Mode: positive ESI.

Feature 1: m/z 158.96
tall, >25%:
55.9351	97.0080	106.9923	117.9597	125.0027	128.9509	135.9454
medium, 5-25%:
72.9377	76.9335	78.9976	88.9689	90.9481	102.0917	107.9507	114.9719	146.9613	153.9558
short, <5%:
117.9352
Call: Likely calcium adduct ion: CaC4H2NO2Na+. (p = 0.69). Elutes at 260 s.

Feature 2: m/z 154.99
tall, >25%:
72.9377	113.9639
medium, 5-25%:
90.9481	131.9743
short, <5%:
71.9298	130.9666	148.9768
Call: Likely inorganic or metal-containing ion. (p = 0.80). Elutes at 261 s.

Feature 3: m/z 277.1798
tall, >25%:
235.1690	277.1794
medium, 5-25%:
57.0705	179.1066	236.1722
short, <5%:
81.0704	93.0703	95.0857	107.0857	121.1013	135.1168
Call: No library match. Formula: undetermined. Low-mass fragments fit 57.0705 C4H9+. Elutes at 262 s.

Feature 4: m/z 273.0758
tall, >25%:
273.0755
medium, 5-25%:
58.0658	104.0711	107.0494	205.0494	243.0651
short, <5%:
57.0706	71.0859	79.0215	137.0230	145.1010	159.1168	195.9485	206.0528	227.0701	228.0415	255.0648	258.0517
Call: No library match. Formula: undetermined. Low-mass fragments fit 107.0494 C7H7O+, 104.0711 C4H10NO2+, 71.0859 C5H11+, 57.0706 C4H9+. Elutes at 262 s.

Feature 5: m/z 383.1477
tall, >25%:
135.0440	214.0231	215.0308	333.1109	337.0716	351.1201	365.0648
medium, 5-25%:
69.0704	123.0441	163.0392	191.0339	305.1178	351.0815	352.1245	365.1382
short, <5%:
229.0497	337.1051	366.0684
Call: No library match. Formula: undetermined. Low-mass fragments fit 123.0441 C7H7O2+, 69.0704 C5H9+. Elutes at 263 s.

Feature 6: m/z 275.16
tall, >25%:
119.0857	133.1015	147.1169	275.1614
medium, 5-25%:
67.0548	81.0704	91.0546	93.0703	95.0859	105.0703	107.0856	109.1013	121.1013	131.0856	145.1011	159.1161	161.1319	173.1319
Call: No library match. Formula: undetermined. Low-mass fragments fit 147.1169 C11H15+, 121.1013 C9H13+, 119.0857 C9H11+, 109.1013 C8H13+, 107.0856 C8H11+, 105.0703 C8H9+, 95.0859 C7H11+, 93.0703 C7H9+, 91.0546 C7H7+, 81.0704 C6H9+, 67.0548 C5H7+. Commonly read as 91.0546 (benzyl or tropylium), though other structures fit. Elutes at 263 s.

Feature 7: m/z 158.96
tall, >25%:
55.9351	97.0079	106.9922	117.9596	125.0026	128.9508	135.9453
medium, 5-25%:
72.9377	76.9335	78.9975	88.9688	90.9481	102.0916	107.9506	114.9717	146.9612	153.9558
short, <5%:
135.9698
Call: Likely calcium adduct ion: CaC4H2NO2Na+. (p = 0.69). Elutes at 263 s.

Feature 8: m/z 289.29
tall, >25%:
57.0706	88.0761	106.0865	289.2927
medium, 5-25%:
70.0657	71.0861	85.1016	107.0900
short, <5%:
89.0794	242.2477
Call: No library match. Formula: undetermined. Low-mass fragments fit 88.0761 C4H10NO+, 85.1016 C6H13+, 71.0861 C5H11+, 70.0657 C4H8N+. Elutes at 263 s.

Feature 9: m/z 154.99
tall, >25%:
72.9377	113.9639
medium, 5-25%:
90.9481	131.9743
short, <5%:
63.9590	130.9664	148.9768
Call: Likely inorganic or metal-containing ion. (p = 0.80). Elutes at 265 s.

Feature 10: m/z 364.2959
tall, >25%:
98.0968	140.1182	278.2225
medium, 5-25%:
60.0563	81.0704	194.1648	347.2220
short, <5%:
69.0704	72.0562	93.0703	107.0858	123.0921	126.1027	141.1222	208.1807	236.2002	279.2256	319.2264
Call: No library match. Formula: undetermined. Low-mass fragments fit 140.1182 C7H14N3+, 98.0968 C6H12N+, 81.0704 C6H9+. Elutes at 265 s.

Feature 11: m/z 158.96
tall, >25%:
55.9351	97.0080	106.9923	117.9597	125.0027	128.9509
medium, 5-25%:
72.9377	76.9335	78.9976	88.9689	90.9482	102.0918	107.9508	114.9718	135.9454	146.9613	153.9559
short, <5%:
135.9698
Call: Likely calcium adduct ion: CaC4H2NO2Na+. (p = 0.69). Elutes at 267 s.

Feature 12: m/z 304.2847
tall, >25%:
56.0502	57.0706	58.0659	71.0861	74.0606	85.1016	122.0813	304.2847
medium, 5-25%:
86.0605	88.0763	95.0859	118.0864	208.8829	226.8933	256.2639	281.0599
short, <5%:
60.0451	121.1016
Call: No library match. Formula: undetermined. Low-mass fragments fit 122.0813 C4H12NO3+, 118.0864 C5H12NO2+, 95.0859 C7H11+, 88.0763 C4H10NO+, 86.0605 C4H8NO+, 85.1016 C6H13+, 74.0606 C3H8NO+, 71.0861 C5H11+. Elutes at 267 s.

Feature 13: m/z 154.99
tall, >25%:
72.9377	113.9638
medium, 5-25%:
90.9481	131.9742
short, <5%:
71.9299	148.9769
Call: Likely inorganic or metal-containing ion. (p = 0.80). Elutes at 268 s.

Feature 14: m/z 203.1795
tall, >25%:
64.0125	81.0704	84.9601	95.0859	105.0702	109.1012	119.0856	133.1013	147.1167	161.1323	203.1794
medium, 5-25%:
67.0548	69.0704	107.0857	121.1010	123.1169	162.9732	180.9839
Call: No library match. Formula: undetermined. Low-mass fragments fit 161.1323 C12H17+, 147.1167 C11H15+, 133.1013 C10H13+, 123.1169 C9H15+, 121.1010 C9H13+, 119.0856 C9H11+, 109.1012 C8H13+, 107.0857 C8H11+, 105.0702 C8H9+, 95.0859 C7H11+, 81.0704 C6H9+, 69.0704 C5H9+, 67.0548 C5H7+. Elutes at 268 s.

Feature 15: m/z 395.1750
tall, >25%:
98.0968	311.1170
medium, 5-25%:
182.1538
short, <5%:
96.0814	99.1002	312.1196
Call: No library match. Formula: undetermined. Low-mass fragments fit 98.0968 C6H12N+. Elutes at 269 s.

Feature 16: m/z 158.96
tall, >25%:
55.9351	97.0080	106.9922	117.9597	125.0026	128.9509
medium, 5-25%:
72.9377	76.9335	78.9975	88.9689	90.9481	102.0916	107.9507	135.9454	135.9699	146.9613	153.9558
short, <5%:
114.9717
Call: Likely calcium adduct ion: CaC4H2NO2Na+. (p = 0.69). Elutes at 270 s.

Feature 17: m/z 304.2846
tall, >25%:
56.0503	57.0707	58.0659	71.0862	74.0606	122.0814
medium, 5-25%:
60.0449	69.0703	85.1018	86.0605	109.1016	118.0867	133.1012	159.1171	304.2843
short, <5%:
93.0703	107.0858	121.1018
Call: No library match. Formula: undetermined. Low-mass fragments fit 122.0814 C4H12NO3+, 118.0867 C5H12NO2+, 86.0605 C4H8NO+, 85.1018 C6H13+, 74.0606 C3H8NO+, 71.0862 C5H11+, 69.0703 C5H9+, 60.0449 C2H6NO+. Elutes at 271 s.

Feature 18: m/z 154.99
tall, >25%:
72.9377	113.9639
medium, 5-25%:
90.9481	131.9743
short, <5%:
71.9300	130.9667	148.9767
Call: Likely inorganic or metal-containing ion. (p = 0.80). Elutes at 271 s.

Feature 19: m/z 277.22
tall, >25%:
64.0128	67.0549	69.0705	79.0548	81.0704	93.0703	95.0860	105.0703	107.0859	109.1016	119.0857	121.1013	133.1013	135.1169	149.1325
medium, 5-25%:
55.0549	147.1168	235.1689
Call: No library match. Formula: undetermined. Low-mass fragments fit 69.0705 C5H9+, 67.0549 C5H7+. Elutes at 272 s.

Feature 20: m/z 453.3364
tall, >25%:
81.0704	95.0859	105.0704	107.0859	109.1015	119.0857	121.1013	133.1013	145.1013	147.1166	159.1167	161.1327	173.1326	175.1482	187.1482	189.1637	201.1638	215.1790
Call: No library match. Formula: undetermined. Low-mass fragments fit 173.1326 C13H17+, 161.1327 C12H17+, 145.1013 C11H13+, 133.1013 C10H13+, 121.1013 C9H13+, 119.0857 C9H11+, 109.1015 C8H13+, 107.0859 C8H11+, 105.0704 C8H9+, 95.0859 C7H11+, 81.0704 C6H9+. Elutes at 272 s.

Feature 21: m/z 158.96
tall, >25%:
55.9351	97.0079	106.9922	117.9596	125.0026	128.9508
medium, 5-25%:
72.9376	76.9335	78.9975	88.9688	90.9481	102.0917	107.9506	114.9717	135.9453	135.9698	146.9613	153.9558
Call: Likely calcium adduct ion: CaC4H2NO2Na+. (p = 0.69). Elutes at 274 s.

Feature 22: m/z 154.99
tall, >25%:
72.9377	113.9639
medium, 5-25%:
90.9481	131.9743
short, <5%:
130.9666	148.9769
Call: Likely inorganic or metal-containing ion. (p = 0.80). Elutes at 275 s.

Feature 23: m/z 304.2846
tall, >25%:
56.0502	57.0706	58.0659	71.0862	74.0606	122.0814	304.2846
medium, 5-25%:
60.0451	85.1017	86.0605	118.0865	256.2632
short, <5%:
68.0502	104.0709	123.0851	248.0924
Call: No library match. Formula: undetermined. Low-mass fragments fit 122.0814 C4H12NO3+, 118.0865 C5H12NO2+, 86.0605 C4H8NO+, 85.1017 C6H13+, 74.0606 C3H8NO+, 71.0862 C5H11+. Elutes at 275 s.

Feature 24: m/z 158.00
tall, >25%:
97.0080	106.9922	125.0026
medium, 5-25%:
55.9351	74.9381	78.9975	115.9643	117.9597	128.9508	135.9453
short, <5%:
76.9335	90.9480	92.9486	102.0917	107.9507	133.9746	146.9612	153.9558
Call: Likely inorganic or metal-containing ion. A better scan would help confirm this. (p = 0.78). Elutes at 275 s.

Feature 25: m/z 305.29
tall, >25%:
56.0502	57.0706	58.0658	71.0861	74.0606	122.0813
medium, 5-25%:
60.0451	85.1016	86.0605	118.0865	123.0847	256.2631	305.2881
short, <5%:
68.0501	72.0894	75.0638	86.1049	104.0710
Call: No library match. Formula: undetermined. Low-mass fragments fit 118.0865 C5H12NO2+, 86.0605 C4H8NO+, 85.1016 C6H13+, 74.0606 C3H8NO+, 71.0861 C5H11+, 60.0451 C2H6NO+. Elutes at 275 s.

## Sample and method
Sample origin: Euphorbiaceae
Acquired on: Q-Exactive Plus
Preparation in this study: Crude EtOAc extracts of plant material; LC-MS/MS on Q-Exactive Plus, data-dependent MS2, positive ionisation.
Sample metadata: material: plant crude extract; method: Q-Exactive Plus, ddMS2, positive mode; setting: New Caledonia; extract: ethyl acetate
Data set: New Caledonian Euphorbiaceae part2
Accession: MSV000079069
